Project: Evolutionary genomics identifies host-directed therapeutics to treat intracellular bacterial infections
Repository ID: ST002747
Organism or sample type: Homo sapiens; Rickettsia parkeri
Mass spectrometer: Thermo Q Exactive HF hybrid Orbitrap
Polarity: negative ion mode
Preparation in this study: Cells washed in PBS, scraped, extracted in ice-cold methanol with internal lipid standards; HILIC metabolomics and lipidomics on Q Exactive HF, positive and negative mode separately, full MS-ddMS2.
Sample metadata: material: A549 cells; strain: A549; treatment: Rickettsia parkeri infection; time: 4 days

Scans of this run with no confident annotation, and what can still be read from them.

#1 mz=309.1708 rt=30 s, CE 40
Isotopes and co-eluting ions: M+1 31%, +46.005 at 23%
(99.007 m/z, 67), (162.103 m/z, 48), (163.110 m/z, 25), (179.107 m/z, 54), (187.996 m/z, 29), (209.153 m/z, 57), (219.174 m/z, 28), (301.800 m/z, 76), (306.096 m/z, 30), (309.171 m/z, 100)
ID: The ion is C17H25O5-. This scan alone may not settle the call.

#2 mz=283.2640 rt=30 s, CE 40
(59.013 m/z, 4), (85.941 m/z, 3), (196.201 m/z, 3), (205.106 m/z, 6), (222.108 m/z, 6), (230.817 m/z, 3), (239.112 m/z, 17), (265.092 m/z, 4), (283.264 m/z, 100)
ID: Best ion formula, uncertain: C18H35O2-. This scan alone may not settle the call. The spectrum may be mixed.

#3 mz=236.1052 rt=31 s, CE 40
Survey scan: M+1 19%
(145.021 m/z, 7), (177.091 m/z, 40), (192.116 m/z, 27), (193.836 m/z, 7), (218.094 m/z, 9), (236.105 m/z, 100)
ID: Neutral losses: H2O to 218.094, CO2 to 192.116. No formula scored well. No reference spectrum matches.

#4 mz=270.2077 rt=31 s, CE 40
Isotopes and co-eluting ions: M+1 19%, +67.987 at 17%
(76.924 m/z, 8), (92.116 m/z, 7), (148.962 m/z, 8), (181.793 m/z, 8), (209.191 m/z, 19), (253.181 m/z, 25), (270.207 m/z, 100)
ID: Neutral losses: NH3 to 253.181. Fragments: 253.181 C15H25O3-, 209.191 C14H25O-. Best ion formula, uncertain: C15H28NO3-.

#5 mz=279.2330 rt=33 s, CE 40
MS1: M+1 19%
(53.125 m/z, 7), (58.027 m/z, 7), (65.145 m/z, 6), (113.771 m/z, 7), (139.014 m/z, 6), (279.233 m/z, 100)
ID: Best ion formula, uncertain: C18H31O2-. This scan alone may not settle the call.

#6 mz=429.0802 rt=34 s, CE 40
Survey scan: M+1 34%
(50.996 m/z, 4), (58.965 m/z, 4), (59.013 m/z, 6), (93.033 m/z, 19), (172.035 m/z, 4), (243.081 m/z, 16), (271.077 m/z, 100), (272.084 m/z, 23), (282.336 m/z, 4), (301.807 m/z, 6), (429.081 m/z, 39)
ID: Main product ions: 271.077 C19H11O2-, 243.081 C18H11O-. Tentatively O=C1C=CC(=C(c2ccc(O)cc2)c2ccccc2S(=O)(=O)Oc2ccccc2)C=C1 or a related isomer (C25H18O5S, [M-H]-).
Possible structures for C25H18O5S [M-H]- (probability): O=C1C=CC(=C(c2ccc(O)cc2)c2ccccc2S(=O)(=O)Oc2ccccc2)C=C1 0.42; O=S1(=O)OC(c2ccc(O)cc2)(c2ccc(O)cc2)c2cccc(-c3ccccc3)c21 (in silico) 0.03; O=S(=O)(O)c1ccc2c(c1)C(c1ccc(O)cc1)(c1ccc(O)cc1)c1ccccc1-2 (in silico) 0.03; none of these 0.52

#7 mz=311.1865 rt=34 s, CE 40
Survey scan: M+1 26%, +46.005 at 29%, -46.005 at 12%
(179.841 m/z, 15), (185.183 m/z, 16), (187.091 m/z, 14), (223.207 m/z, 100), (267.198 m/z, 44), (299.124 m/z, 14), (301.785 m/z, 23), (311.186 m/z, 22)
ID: Best ion formula, uncertain: C17H27O5-. This scan alone may not settle the call.

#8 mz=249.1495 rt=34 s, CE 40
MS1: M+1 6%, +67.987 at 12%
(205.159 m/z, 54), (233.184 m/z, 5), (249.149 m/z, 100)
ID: Neutral losses: CO2 to 205.159. The ion is C15H21O3-. This scan alone may not settle the call.

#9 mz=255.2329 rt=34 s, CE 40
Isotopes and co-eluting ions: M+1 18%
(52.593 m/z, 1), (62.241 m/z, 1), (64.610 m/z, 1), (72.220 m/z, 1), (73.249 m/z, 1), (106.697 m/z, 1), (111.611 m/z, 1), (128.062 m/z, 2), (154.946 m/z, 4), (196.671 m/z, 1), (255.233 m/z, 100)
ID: Best ion formula, uncertain: C16H31O2-. This scan alone may not settle the call.

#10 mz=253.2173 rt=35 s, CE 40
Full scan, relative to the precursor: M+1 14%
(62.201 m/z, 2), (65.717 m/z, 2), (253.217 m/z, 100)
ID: Best ion formula, uncertain: C16H29O2-. This scan alone may not settle the call.

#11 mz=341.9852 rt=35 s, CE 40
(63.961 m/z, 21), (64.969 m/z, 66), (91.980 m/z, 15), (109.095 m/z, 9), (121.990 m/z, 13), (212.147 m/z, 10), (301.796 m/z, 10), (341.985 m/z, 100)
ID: Likely inorganic or metal-containing ion.

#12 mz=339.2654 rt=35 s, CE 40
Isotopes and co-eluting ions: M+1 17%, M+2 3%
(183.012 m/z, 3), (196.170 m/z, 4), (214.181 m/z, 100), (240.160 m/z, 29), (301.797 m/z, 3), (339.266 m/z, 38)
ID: Fragment formulas: 240.160 C13H22NO3-, 214.181 C12H24NO2-. [M-H]- of C19H36N2O3; probably CUDA (internal standard), O=C(O)CCCCCCCCCCCNC(=O)NC1CCCCC1 or a near isomer.
Possible structures for C19H36N2O3 [M-H]- (probability): CUDA (internal standard), O=C(O)CCCCCCCCCCCNC(=O)NC1CCCCC1 0.75; none of these 0.25

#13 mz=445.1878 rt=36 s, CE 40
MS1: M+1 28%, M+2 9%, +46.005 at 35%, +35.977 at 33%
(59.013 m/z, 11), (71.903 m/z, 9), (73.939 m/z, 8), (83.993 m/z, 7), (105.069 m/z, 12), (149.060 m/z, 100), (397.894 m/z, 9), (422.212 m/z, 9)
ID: The ion is C24H29O8-. This scan alone may not settle the call.

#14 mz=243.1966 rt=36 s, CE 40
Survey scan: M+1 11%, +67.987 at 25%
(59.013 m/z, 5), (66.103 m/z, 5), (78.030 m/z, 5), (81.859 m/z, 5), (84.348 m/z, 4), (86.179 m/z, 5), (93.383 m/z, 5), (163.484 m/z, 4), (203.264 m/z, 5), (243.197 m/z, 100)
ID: The ion is C14H27O3-. This scan alone may not settle the call.

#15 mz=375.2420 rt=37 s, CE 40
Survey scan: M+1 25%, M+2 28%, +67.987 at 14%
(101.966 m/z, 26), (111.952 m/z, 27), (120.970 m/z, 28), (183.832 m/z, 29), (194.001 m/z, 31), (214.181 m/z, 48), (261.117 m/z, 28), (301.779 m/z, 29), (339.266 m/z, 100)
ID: Tentatively CUDA (internal standard), O=C(O)CCCCCCCCCCCNC(=O)NC1CCCCC1 or a related isomer (C19H36N2O3, [M+Cl]-). This scan alone may not settle the call.
Possible structures for C19H36N2O3 [M+Cl]- (probability): CUDA (internal standard), O=C(O)CCCCCCCCCCCNC(=O)NC1CCCCC1 0.54; none of these 0.46

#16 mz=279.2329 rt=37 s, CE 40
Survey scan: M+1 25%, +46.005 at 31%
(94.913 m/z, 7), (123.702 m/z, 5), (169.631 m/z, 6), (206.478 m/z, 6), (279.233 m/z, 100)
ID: Best ion formula, uncertain: C18H31O2-. This scan alone may not settle the call.

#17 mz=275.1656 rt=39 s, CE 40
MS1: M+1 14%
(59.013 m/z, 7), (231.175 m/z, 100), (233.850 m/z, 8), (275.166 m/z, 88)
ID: Neutral losses: CO2 to 231.175. C17H23O3-; most likely C17H24O3 as [M-H]-. No structure assigned.
Possible structures for C17H24O3 [M-H]- (probability): 3,5-Di-tert-butyl-4-hydroxycinnamic acid, (E)-, CC(C)(C)c1cc(C=CC(=O)O)cc(C(C)(C)C)c1O 0.33; none of these 0.67

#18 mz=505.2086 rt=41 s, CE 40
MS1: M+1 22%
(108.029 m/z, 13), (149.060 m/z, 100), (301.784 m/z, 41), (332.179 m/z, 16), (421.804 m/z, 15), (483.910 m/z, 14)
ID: Best ion formula, uncertain: C26H33O10-. This scan alone may not settle the call.

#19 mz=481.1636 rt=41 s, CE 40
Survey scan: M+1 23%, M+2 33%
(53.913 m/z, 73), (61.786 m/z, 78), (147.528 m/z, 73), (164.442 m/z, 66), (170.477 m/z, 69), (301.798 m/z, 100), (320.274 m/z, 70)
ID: Best ion formula, uncertain: C24H30ClO8-. This ion alone may not settle the call. Much of the strong signal is not assigned to this ion.
